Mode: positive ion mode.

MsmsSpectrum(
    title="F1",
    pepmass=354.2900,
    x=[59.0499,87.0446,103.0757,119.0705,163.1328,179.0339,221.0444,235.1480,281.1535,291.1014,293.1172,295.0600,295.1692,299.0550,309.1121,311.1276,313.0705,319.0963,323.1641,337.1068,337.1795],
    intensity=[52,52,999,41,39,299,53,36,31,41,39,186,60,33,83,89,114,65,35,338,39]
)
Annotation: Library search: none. No confident formula. Fragments with one fitting formula: 103.0757 C5H11O2+, 87.0446 C4H7O2+, 59.0499 C3H7O+. Observed at 43.8 min.

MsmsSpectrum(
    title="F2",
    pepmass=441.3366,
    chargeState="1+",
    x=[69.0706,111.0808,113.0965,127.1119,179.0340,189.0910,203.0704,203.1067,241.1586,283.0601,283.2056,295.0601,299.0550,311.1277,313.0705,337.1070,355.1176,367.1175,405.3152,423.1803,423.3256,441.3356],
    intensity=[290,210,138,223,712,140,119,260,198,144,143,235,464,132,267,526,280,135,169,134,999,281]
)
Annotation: Composition C29H45O3+; not identified further. Observed at 44.5 min.

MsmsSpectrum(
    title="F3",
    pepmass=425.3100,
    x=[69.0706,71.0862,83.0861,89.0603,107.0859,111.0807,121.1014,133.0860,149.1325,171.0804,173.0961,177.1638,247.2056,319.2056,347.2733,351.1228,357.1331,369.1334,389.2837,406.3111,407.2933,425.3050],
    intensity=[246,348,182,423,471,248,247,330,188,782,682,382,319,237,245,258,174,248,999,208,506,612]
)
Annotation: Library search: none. No confident formula. Fragments with one fitting formula: 149.1325 C11H17+, 121.1014 C9H13+, 111.0807 C7H11O+, 107.0859 C8H11+, 89.0603 C4H9O2+, 83.0861 C6H11+, 71.0862 C5H11+, 69.0706 C5H9+. Observed at 44.5 min.

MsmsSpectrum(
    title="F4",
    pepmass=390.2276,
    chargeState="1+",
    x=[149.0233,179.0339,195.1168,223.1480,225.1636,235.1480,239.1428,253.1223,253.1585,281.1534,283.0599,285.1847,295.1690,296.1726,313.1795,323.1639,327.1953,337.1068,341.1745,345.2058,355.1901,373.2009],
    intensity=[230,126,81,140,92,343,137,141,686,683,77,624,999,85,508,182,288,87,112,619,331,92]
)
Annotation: C22H32NO5+; most likely C22H28O5 as [M+NH4]+. No structure assigned. Likely class: Prenol lipids. Observed at 44.0 min.
Peak formulas, by exact mass: 149.0233 C8H5O3+; 179.0339 C9H7O4+; 195.1168 C15H15+; 223.1480 C17H19+; 225.1636 C17H21+; 239.1428 C17H19O+; 253.1585 C18H21O+; 281.1534 C19H21O2+; 285.1847 C19H25O2+; 295.1690 C20H23O2+ loss of C2H9NO3; 313.1795 C20H25O3+ loss of C2H7NO2; 323.1639 C21H23O3+ loss of CH9NO2; 327.1953 C21H27O3+ loss of CH5NO2; 341.1745 C21H25O4+ loss of CH7NO; 345.2058 C21H29O4+ loss of CH3NO; 355.1901 C22H27O4+ loss of H2O + NH3; 373.2009 C22H29O5+ loss of NH3

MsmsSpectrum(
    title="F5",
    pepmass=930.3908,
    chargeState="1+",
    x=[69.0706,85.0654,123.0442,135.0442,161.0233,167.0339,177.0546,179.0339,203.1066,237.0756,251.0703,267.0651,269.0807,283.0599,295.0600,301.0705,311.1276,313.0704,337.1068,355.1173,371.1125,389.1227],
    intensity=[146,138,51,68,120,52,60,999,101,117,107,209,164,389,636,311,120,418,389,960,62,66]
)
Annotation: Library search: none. No confident formula. Fragments with one fitting formula: 85.0654 C5H9O+, 69.0706 C5H9+. Observed at 44.5 min.

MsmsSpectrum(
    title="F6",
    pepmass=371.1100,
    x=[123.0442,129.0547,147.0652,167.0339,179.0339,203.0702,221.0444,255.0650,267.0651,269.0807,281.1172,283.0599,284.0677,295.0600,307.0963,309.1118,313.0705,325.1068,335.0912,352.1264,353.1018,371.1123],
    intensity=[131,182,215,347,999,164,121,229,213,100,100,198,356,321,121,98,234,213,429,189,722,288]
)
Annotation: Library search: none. Tentative formulas, best first: C18H20NaO7+ 0.71. Top candidate: [M+Na]+ of C18H20O7. Under C18H20NaO7+: assigned ions: 353.1018 C18H18NaO6+, 325.1068 C17H18NaO5+, 309.1118 C17H18NaO4+, 307.0963 C17H16NaO4+, 269.0807 C16H13O4+, 267.0651 C16H11O4+, 255.0650 C15H11O4+, 221.0444 C11H9O5+, 203.0702 C12H11O3+, 179.0339 C9H7O4+, 167.0339 C8H7O4+, 147.0652 C6H11O4+, 129.0547 C6H9O3+, 123.0442 C7H7O2+. Observed at 44.5 min.

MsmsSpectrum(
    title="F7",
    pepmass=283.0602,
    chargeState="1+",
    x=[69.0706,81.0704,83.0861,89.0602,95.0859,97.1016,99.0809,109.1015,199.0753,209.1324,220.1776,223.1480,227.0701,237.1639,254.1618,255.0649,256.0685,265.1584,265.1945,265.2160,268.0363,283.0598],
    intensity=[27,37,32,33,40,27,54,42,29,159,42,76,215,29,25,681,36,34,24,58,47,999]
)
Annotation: C16H11O5+; most likely C16H10O5 as [M+H]+. No structure assigned. Observed at 44.5 min.
Peak formulas, by exact mass: 199.0753 C13H11O2+ loss of C3O3; 227.0701 C14H11O3+ loss of C2O2; 255.0649 C15H11O4+ loss of CO; 283.0598 precursor

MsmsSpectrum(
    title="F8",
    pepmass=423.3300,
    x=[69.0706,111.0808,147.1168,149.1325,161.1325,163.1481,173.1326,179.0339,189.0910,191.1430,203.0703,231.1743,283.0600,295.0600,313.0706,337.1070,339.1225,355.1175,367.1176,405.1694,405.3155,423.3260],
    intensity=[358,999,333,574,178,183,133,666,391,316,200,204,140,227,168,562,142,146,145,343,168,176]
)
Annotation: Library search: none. No confident formula. Fragments with one fitting formula: 173.1326 C13H17+, 163.1481 C12H19+, 161.1325 C12H17+, 149.1325 C11H17+, 147.1168 C11H15+, 111.0808 C7H11O+, 69.0706 C5H9+. Observed at 44.3 min.

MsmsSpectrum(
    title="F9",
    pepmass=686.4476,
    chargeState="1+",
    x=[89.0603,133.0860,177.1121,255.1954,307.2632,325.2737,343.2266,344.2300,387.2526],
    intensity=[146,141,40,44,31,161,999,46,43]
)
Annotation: Ion formula probably C36H64NO11+. Observed at 43.9 min.
Peak formulas, by exact mass: 89.0603 C4H9O2+; 133.0860 C6H13O3+; 177.1121 C8H17O4+; 255.1954 C15H27O3+; 325.2737 C20H37O3+; 343.2266 C22H31O3+

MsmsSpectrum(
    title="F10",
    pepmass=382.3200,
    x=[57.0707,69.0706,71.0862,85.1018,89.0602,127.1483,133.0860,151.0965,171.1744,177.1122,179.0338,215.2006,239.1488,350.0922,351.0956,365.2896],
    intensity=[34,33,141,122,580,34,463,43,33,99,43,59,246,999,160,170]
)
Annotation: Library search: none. No confident formula. Fragments with one fitting formula: 89.0602 C4H9O2+, 85.1018 C6H13+, 71.0862 C5H11+. Observed at 44.5 min.

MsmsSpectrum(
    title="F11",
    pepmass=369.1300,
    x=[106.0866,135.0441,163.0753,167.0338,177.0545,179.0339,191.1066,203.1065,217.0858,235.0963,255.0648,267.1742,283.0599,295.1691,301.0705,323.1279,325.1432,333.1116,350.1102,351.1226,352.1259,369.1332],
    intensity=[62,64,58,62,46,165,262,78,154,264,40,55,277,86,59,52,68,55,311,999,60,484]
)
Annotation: Probably not a sample metabolite as such: calcium adduct ion, CaC13H26N2O6Na+. Observed at 44.6 min.

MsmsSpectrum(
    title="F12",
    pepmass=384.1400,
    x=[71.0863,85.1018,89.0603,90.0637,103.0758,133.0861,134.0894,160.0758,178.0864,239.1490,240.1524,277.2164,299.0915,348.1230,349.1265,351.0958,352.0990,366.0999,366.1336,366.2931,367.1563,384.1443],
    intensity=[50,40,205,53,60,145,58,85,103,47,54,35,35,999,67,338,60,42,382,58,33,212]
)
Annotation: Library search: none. No confident formula. Fragments with one fitting formula: 103.0758 C5H11O2+, 89.0603 C4H9O2+, 71.0863 C5H11+. Observed at 44.4 min.

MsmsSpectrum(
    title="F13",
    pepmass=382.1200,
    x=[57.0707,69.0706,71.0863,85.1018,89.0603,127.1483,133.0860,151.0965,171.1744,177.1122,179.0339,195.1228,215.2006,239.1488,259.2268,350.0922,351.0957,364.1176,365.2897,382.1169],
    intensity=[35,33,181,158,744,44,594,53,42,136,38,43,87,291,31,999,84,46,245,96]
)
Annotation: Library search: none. No confident formula. Fragments with one fitting formula: 89.0603 C4H9O2+, 85.1018 C6H13+, 71.0863 C5H11+. Observed at 44.3 min.

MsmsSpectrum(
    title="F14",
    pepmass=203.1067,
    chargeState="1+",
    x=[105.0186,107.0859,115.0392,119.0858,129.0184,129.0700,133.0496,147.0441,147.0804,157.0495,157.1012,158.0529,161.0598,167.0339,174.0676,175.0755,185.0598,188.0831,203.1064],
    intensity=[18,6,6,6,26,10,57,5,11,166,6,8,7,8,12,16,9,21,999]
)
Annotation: Ion formula probably C13H15O2+. Possibly formed in the source. Observed at 44.6 min.

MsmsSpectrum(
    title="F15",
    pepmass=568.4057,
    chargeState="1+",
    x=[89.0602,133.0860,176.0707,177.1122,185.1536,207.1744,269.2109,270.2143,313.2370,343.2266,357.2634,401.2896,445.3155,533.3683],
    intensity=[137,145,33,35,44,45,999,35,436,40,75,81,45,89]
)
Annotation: Ion formula probably C28H58NO10+. Observed at 44.6 min.
Peak formulas, by exact mass: 89.0602 C4H9O2+; 133.0860 C6H13O3+; 185.1536 C11H21O2+; 207.1744 C14H23O+; 269.2109 C16H29O3+; 533.3683 C28H53O9+ loss of H2O + NH3

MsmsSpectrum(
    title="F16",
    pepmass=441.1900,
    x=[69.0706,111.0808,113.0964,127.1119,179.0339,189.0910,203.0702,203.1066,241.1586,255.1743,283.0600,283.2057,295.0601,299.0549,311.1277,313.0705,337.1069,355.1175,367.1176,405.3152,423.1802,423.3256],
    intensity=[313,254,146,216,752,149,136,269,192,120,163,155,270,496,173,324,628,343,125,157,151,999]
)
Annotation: C25H29O7+; most likely C25H28O7 as [M+H]+. No structure assigned. Observed at 44.4 min.
Peak formulas, by exact mass: 69.0706 C5H9+; 111.0808 C7H11O+; 113.0964 C7H13O+; 127.1119 C8H15O+; 179.0339 C9H7O4+; 189.0910 C12H13O2+; 203.0702 C12H11O3+; 203.1066 C13H15O2+; 241.1586 C17H21O+; 255.1743 C18H23O+; 283.0600 C16H11O5+; 295.0601 C17H11O5+; 299.0549 C16H11O6+; 311.1277 C19H19O4+; 313.0705 C17H13O6+; 337.1069 C20H17O5+; 355.1175 C20H19O6+ loss of C5H10O; 367.1176 C21H19O6+ loss of C4H10O; 423.1802 C25H27O6+ loss of H2O

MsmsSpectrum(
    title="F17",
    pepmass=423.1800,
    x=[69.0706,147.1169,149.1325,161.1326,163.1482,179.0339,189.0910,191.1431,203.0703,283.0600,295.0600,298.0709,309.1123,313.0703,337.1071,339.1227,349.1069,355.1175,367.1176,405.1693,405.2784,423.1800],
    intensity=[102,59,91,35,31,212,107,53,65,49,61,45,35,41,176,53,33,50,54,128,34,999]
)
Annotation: Ion formula probably C25H27O6+. Observed at 43.9 min.
Peak formulas, by exact mass: 69.0706 C5H9+; 147.1169 C11H15+; 149.1325 C11H17+; 161.1326 C12H17+; 163.1482 C12H19+; 179.0339 C9H7O4+; 189.0910 C12H13O2+; 191.1431 C13H19O+; 203.0703 C12H11O3+; 283.0600 C16H11O5+; 295.0600 C17H11O5+; 309.1123 C19H17O4+; 313.0703 C17H13O6+; 337.1071 C20H17O5+ loss of C5H10O; 339.1227 C20H19O5+ loss of C5H8O; 349.1069 C21H17O5+ loss of C4H10O; 355.1175 C20H19O6+ loss of C5H8; 367.1176 C21H19O6+ loss of C4H8; 405.1693 C25H25O5+ loss of H2O; 423.1800 precursor

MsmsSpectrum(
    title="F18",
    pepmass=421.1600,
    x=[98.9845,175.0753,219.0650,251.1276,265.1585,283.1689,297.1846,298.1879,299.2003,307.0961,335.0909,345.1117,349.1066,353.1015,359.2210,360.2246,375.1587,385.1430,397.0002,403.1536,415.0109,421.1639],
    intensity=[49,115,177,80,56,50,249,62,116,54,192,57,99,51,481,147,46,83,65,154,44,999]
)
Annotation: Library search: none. No confident formula. Observed at 44.2 min.

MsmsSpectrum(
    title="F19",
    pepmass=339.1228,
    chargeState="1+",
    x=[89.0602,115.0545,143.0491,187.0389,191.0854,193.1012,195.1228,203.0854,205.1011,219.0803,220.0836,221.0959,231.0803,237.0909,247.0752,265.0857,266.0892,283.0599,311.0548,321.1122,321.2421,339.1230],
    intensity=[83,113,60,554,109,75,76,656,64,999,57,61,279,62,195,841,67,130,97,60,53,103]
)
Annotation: [M+H]+ of C20H18O5; a weak lead is ethyl 2-benzyl-4-hydroxy-5-oxo-3-phenylfuran-2-carboxylate, CCOC(=O)C1(Cc2ccccc2)OC(=O)C(O)=C1c1ccccc1 or something close to it. Observed at 44.2 min.
Peak formulas, by exact mass: 115.0545 C9H7+; 143.0491 C10H7O+; 187.0389 C11H7O3+; 191.0854 C15H11+; 193.1012 C15H13+; 203.0854 C16H11+; 205.1011 C16H13+; 219.0803 C16H11O+; 221.0959 C16H13O+; 231.0803 C17H11O+; 237.0909 C16H13O2+; 247.0752 C17H11O2+ loss of C3H8O3; 265.0857 C17H13O3+ loss of C3H6O2; 283.0599 C16H11O5+ loss of C4H8; 321.1122 C20H17O4+ loss of H2O; 339.1230 precursor
Candidates for C20H18O5 [M+H]+, with the chance of each: ethyl 2-benzyl-4-hydroxy-5-oxo-3-phenylfuran-2-carboxylate, CCOC(=O)C1(Cc2ccccc2)OC(=O)C(O)=C1c1ccccc1, p=31%; none of these, p=69%

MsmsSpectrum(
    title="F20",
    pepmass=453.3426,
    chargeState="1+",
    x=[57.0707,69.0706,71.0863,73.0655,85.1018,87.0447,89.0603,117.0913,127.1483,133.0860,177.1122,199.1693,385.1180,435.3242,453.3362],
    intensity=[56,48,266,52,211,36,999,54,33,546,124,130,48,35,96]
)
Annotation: Tentatively CCCCCCCCCOCCOCCOCCOCCOCCOCCOCCO (C23H48O8, [M+H]+). Likely class: Organooxygen compounds. Observed at 43.9 min.
Peak formulas, by exact mass: 57.0707 C4H9+; 69.0706 C5H9+; 71.0863 C5H11+; 73.0655 C4H9O+; 85.1018 C6H13+; 89.0603 C4H9O2+; 117.0913 C6H13O2+; 133.0860 C6H13O3+; 177.1122 C8H17O4+; 199.1693 C12H23O2+
Candidates for C23H48O8 [M+H]+, with the chance of each: CCCCCCCCCOCCOCCOCCOCCOCCOCCOCCO, p=53%; CC(C)CCCCCCOCCOCCOCCOCCOCCOCCOCCO (in silico), p=3%; none of these, p=44%

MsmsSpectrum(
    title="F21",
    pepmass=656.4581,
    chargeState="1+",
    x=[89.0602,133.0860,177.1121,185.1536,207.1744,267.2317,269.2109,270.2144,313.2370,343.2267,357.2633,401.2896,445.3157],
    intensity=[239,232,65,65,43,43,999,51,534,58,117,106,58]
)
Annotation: C32H66NO12+; most likely C32H62O12 as [M+NH4]+. No structure assigned. Observed at 44.3 min.
Peak formulas, by exact mass: 89.0602 C4H9O2+; 133.0860 C6H13O3+; 177.1121 C8H17O4+; 185.1536 C11H21O2+; 207.1744 C14H23O+; 267.2317 C17H31O2+; 269.2109 C16H29O3+; 313.2370 C18H33O4+; 343.2267 C22H31O3+; 357.2633 C20H37O5+
Candidates for C32H62O12 [M+NH4]+, with the chance of each: O=C(O)CCCCCCCCCCCCCCC(=O)OCCOCCOCCOCCOCCOCCOCCOCCO (in silico), p=16%; none of these, p=84%

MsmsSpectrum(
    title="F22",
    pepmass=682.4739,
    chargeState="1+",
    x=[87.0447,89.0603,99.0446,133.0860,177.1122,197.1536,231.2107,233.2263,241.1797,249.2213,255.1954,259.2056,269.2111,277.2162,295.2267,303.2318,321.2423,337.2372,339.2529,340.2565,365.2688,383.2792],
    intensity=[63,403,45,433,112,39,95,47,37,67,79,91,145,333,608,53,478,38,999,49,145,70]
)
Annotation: C34H68NO12+; most likely C34H64O12 as [M+NH4]+. No structure assigned. Observed at 43.9 min.
Peak formulas, by exact mass: 87.0447 C4H7O2+; 89.0603 C4H9O2+; 99.0446 C5H7O2+; 133.0860 C6H13O3+; 177.1122 C8H17O4+; 231.2107 C17H27+; 233.2263 C17H29+; 249.2213 C17H29O+; 255.1954 C15H27O3+; 259.2056 C18H27O+; 269.2111 C16H29O3+; 277.2162 C18H29O2+; 295.2267 C18H31O3+; 303.2318 C20H31O2+; 321.2423 C20H33O3+; 339.2529 C20H35O4+; 365.2688 C22H37O4+

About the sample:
Organism: Aspergillus nidulans
MS platform: Q Exactive
Preparation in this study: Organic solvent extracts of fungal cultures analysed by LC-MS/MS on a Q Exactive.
Extract: organic solvent extract
Strain: FGSC A4
Genotype: wild type
Project: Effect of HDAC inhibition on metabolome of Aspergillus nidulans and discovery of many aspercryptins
Keywords: HDAC inhibition, natural products, Secondary Metabolites, aspercryptin, fellutamide
